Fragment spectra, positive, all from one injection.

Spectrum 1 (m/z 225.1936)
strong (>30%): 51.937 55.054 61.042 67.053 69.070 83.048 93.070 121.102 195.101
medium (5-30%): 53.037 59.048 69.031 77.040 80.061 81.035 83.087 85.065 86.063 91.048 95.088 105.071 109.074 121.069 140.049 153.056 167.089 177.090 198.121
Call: [M+H]+ of C13H24N2O; best candidate, uncertain: Dicyclohexylurea, O=C(NC1CCCCC1)NC1CCCCC1. A better scan would help confirm this. Estimated probability 0.52. Retention 2.0 min.
Structure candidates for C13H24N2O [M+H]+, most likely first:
Dicyclohexylurea, O=C(NC1CCCCC1)NC1CCCCC1 (0.52)
other (0.48)

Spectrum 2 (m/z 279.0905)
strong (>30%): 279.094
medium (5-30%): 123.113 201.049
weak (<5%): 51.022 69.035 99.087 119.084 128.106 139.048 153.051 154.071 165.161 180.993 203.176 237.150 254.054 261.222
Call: Ion formula C18H16OP+; adduct and structure open. A better scan would help confirm this. Retention 2.0 min.

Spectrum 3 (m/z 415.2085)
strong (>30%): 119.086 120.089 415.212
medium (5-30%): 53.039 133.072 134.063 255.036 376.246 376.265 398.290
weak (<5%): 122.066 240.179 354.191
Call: Ion formula probably C24H31O6+. A better scan would help confirm this. Estimated probability 0.85. Retention 2.1 min.
Structure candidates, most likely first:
Schizandrin, COc1cc2c(c(OC)c1OC)-c1c(cc(OC)c(OC)c1OC)CC(C)(O)C(C)C2 as [M+H-H2O]+ (0.05)
Dimethyldibenzylidene sorbitol, Cc1ccc(C2OC3COC(c4ccc(C)c(C)c4)OC3C(C(O)CO)O2)cc1C as [M+H]+ (0.03)
CCc1ccc(C2OC3COC(c4ccc(CC)cc4)OC3C(C(O)CO)O2)cc1 as [M+H]+ (0.03)
other (0.89)

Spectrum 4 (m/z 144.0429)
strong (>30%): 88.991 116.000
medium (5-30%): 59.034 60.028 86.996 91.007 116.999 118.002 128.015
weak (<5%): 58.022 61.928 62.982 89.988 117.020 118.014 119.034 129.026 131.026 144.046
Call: Ion formula probably C9H6NO+. A better scan would help confirm this. Some main peaks are unassigned, so the spectrum may be mixed. Retention 1.8 min.

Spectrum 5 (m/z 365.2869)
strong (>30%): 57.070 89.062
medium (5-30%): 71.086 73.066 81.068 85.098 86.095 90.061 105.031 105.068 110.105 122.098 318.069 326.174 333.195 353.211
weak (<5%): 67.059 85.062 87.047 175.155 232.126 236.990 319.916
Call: Likely formula C19H40O6 ([M+H]+, ion C19H41O6+). Some main peaks are unassigned, so the spectrum may be mixed. Retention 2.3 min.

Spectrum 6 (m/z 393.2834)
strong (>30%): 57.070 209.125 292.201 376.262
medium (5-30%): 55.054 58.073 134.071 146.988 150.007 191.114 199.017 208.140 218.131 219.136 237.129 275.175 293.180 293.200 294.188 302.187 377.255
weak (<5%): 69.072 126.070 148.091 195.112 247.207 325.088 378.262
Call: Main product ions: 292.201 C16H26N3O2+, 57.070 C4H9+. [M+NH4]+ of C21H33N3O3; best candidate, uncertain: CC(C)(C)C(=O)Nc1cc(NC(=O)C(C)(C)C)cc(NC(=O)C(C)(C)C)c1. Estimated probability 0.68. Retention 2.1 min.
Structure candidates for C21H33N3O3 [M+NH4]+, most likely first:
CC(C)(C)C(=O)Nc1cc(NC(=O)C(C)(C)C)cc(NC(=O)C(C)(C)C)c1 (0.68)
CC(C)(C)C(=O)Nc1cccc(NC(=O)C(C)(C)C)c1NC(=O)C(C)(C)C (0.04)
other (0.28)

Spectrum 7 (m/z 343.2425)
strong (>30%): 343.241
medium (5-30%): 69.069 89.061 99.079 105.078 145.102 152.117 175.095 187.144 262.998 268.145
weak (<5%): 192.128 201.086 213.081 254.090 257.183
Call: Likely formula C17H36O5 ([M+Na]+, ion C17H36NaO5+). This ion alone may not settle the call. Estimated probability 0.81. Retention 2.3 min.

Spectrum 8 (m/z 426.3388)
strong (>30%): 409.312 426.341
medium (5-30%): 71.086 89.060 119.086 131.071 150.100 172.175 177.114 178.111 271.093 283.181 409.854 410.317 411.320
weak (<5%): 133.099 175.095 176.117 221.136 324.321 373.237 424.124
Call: Precursor loses NH3 to 409.312. Likely formula C21H44O7 ([M+NH4]+, ion C21H48NO7+). Likely class: Organooxygen compounds. Estimated probability 0.86. Retention 2.3 min.
Structure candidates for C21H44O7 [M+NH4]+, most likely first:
CCCCCCCCCOCCOCCOCCOCCOCCOCCO (0.34)
other (0.66)

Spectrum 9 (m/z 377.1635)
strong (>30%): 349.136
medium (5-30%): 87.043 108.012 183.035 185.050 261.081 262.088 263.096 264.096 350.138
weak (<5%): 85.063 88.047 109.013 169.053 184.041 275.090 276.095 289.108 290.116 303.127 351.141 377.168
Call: Ion formula probably C24H26O2P+. A better scan would help confirm this. Estimated probability 0.79. Retention 1.9 min.
Structure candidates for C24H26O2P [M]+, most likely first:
Ethyl 4-(triphenylphosphoranyl)butanoate, CCOC(=O)CCC[P+](c1ccccc1)(c1ccccc1)c1ccccc1 (0.32)
(1-ethoxy-1-oxobutan-2-yl)-triphenylphosphanium, CCOC(=O)C(CC)[P+](c1ccccc1)(c1ccccc1)c1ccccc1 (0.07)
(4-ethoxy-4-oxobutan-2-yl)-triphenylphosphanium, CCOC(=O)CC(C)[P+](c1ccccc1)(c1ccccc1)c1ccccc1 (0.04)
other (0.57)

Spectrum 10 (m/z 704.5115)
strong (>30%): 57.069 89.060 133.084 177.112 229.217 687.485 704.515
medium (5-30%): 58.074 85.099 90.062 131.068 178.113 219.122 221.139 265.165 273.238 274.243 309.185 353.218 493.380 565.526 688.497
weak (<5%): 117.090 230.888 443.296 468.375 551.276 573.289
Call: Precursor loses NH3 to 687.485. Fragment formulas: 687.485 C34H71O13+, 133.084 C6H13O3+, 89.060 C4H9O2+. Likely formula C34H70O13 ([M+NH4]+, ion C34H74NO13+). Likely class: Organooxygen compounds. Estimated probability 0.81. Retention 2.3 min.
Structure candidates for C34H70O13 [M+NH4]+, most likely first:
CCCCCCCCCCOCCOCCOCCOCCOCCOCCOCCOCCOCCOCCOCCOCCO (0.49)
other (0.51)

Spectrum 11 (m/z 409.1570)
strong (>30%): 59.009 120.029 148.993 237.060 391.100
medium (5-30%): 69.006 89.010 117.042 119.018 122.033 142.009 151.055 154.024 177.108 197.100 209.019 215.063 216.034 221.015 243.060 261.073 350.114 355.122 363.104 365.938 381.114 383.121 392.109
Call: Ion formula probably C22H26NaO6+. A better scan would help confirm this. Some main peaks are unassigned, so the spectrum may be mixed. Retention 1.8 min.

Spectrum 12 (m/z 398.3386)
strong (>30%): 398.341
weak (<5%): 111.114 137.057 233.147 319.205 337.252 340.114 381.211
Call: Ion formula C27H44NO+; adduct and structure open. A better scan would help confirm this. Retention 2.0 min.

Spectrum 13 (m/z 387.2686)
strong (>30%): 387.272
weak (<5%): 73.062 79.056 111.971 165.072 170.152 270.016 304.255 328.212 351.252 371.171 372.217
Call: Ion formula C19H40NaO6+; adduct and structure open. This ion alone may not settle the call. Retention 2.3 min.

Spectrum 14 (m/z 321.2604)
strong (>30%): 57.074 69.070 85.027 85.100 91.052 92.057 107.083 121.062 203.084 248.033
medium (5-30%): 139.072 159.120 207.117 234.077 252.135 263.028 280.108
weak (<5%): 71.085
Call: Ion formula C17H37O5+; adduct and structure open. A better scan would help confirm this. Some main peaks are unassigned, so the spectrum may be mixed. Retention 2.3 min.

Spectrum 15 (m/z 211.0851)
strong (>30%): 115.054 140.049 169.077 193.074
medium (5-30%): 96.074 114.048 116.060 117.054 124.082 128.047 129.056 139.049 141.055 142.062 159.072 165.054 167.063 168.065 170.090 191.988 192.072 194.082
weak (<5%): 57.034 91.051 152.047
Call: Precursor loses H2O to 193.074. Ion formula C13H11N2O+; adduct and structure open. A better scan would help confirm this. Retention 1.9 min.

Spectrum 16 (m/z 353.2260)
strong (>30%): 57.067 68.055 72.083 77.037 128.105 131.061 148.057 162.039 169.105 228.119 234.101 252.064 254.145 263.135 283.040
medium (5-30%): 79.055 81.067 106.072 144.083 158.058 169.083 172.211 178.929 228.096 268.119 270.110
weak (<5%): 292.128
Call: Ion formula probably C18H34NaO5+. A better scan would help confirm this. Some main peaks are unassigned, so the spectrum may be mixed. Retention 1.9 min.

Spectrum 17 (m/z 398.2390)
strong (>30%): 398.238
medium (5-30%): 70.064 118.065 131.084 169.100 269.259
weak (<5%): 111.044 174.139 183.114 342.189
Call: [M+Na]+ of C21H33N3O3; best candidate, uncertain: CC(C)(C)C(=O)Nc1cc(NC(=O)C(C)(C)C)cc(NC(=O)C(C)(C)C)c1. This ion alone may not settle the call. Estimated probability 0.60. Retention 2.1 min.

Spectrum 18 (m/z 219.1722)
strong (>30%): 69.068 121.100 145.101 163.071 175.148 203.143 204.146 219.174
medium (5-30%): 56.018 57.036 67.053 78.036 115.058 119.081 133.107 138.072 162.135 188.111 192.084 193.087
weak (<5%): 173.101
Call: Ion formula C15H23O+; adduct and structure open. A better scan would help confirm this. Some main peaks are unassigned, so the spectrum may be mixed. Retention 1.8 min.

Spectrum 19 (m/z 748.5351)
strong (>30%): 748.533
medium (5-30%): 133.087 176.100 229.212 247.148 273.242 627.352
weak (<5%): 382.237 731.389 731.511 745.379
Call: Precursor loses NH3 to 731.511. Ion formula probably C36H78NO14+. A better scan would help confirm this. Estimated probability 0.73. Retention 2.3 min.

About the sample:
Organism: Antarctic bacteria
Acquired on: Agilent QTOF
Treatment: untreated control
Medium: M1
Dataset: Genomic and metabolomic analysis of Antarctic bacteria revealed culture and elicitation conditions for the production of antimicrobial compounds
Keywords: Metabolome, Antarctic, Bacteria
MassIVE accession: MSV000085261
